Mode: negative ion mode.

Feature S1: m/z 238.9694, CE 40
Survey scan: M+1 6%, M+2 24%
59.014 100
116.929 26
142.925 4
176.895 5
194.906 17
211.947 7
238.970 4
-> Tentative formulas, best first: C6H7O6S2-, score 0.53. If right, neutral C6H8O6S2, [M-H]-. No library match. tR 9.0 min.

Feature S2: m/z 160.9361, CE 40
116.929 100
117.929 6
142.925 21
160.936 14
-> Reads as inorganic or metal-containing ion. Estimated probability 0.80. tR 9.0 min.

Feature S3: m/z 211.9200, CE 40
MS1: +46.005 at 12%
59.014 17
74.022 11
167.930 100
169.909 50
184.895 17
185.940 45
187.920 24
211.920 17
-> Reads as inorganic or metal-containing ion. Estimated probability 0.80. tR 9.0 min.

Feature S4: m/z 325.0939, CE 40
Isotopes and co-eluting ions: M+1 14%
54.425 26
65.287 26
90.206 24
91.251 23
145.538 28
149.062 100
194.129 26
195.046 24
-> Tentative composition C15H17O8-. Much of the strong signal is not assigned to this ion. tR 9.0 min.

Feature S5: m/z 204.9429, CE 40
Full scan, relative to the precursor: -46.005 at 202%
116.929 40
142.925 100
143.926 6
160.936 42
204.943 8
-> Reads as inorganic or metal-containing ion. Estimated probability 0.80. tR 9.0 min.

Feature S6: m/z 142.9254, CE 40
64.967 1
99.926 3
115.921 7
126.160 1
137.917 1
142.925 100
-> Reads as inorganic or metal-containing ion. Estimated probability 0.80. tR 9.0 min.

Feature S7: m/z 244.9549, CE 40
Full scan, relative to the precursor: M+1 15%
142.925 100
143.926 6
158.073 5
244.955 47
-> Reads as inorganic or metal-containing ion. Estimated probability 0.65. tR 9.0 min.

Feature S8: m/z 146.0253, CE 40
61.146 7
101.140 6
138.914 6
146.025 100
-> Tentative composition C8H4NO2-. This scan alone may not settle the call. tR 9.0 min.

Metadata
Sample origin: Mus musculus
Mass spectrometer: Thermo Q Exactive HF hybrid Orbitrap
Study design: Metabolomics of the anterior cingulate cortex of two autism mouse models (Shank3b knockout and FMR1 knockout) compared with their wild-type controls. The design has four mice per genotype plus pooled QC runs.
Preparation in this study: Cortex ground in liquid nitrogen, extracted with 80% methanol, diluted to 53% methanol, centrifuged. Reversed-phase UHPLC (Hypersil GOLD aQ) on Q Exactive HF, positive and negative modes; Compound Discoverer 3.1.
Run details: genotype: Shank3b knockout; material: anterior cingulate cortex; sample source: Anterior Cingulate Cortex; chromatography: Reversed phase; Thermo Hypersil GOLD aQ (100 x 2.1mm,1.9um)
Study: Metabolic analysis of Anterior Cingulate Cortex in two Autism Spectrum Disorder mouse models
